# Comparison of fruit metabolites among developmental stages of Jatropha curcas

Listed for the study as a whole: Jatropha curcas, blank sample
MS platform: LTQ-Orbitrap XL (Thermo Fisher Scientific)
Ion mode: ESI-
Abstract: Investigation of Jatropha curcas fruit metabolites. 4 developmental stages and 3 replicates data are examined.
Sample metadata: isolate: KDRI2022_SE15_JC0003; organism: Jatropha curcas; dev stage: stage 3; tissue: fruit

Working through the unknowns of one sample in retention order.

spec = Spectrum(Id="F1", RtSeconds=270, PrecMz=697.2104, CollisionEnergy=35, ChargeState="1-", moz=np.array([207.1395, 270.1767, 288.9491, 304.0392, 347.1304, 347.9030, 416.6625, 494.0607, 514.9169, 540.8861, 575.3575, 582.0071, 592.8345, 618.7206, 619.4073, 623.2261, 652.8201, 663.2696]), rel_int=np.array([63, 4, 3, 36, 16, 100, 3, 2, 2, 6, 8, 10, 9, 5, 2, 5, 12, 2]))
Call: Best ion formula, uncertain: C32H37N6O8S2-. Another ion of the same compound would help confirm this.

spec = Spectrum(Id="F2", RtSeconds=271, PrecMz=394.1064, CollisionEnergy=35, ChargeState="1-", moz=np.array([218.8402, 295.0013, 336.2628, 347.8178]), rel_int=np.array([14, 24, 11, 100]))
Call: Best ion formula, uncertain: C17H20N3O6S-. Another ion of the same compound would help confirm this. Some main peaks are unassigned, so the spectrum may be mixed.

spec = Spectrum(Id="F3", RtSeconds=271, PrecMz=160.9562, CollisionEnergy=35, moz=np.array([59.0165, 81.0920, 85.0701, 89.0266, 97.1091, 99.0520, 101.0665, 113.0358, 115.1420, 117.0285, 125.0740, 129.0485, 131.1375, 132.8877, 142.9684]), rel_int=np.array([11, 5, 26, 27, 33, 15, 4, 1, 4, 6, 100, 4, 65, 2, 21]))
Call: Best ion formula, uncertain: C6H3Cl2O-. Possibly formed in the source. Some main peaks are unassigned, so the spectrum may be mixed.

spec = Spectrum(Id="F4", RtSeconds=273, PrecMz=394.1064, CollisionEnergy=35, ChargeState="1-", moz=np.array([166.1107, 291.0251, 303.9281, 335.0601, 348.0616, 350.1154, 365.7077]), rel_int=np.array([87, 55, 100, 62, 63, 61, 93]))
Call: Neutral losses: CO2 to 350.1154. Best ion formula, uncertain: C17H20N3O6S-. Another ion of the same compound would help confirm this.

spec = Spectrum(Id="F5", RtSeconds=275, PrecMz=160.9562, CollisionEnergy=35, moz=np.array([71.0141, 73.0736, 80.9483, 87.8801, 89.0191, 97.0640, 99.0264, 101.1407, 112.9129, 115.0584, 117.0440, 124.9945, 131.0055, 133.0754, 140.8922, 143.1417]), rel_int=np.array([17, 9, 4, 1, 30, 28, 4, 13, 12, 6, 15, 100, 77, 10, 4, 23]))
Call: Best ion formula, uncertain: C6H3Cl2O-. Possibly formed in the source. Some main peaks are unassigned, so the spectrum may be mixed.

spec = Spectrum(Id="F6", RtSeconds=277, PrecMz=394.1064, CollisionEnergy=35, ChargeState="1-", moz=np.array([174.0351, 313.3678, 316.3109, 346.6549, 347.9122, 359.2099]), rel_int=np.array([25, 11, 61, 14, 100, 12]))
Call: Best ion formula, uncertain: C17H20N3O6S-. Another ion of the same compound would help confirm this. Some main peaks are unassigned, so the spectrum may be mixed.

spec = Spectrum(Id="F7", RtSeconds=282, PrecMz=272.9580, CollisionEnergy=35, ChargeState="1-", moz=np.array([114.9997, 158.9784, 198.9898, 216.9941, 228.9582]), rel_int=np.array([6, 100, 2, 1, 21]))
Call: Reads as inorganic or metal-containing ion. This scan alone may not settle the call.

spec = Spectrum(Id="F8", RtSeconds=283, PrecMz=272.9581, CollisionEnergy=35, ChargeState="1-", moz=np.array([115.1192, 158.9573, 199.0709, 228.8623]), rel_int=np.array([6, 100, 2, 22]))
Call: Reads as inorganic or metal-containing ion.

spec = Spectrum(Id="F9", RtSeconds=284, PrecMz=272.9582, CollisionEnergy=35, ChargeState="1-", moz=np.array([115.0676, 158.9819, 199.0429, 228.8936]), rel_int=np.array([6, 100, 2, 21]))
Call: Reads as inorganic or metal-containing ion.

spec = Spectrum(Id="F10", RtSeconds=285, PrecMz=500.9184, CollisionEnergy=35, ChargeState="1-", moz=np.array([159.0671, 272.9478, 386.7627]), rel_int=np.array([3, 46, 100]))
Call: Reads as inorganic or metal-containing ion. This scan alone may not settle the call.

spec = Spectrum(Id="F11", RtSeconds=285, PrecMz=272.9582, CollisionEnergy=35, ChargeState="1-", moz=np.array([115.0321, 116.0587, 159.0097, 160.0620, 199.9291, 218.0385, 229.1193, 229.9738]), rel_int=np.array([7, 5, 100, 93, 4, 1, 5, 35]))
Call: Reads as inorganic or metal-containing ion. This scan alone may not settle the call.

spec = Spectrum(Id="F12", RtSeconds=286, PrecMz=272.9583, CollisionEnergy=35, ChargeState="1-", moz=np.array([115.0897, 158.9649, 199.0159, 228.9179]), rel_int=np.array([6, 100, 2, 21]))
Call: Reads as inorganic or metal-containing ion.

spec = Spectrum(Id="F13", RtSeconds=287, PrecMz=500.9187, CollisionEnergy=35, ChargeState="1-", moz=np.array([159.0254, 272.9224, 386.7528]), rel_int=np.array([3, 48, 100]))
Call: Reads as inorganic or metal-containing ion. This scan alone may not settle the call.

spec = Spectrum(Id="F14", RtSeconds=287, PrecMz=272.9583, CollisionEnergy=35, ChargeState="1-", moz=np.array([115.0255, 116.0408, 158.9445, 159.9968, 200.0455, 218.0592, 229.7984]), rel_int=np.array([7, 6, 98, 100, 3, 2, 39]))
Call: Reads as inorganic or metal-containing ion. This scan alone may not settle the call.

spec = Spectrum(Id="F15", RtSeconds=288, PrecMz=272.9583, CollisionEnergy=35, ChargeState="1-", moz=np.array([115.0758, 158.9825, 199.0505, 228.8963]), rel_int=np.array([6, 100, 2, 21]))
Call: Reads as inorganic or metal-containing ion.
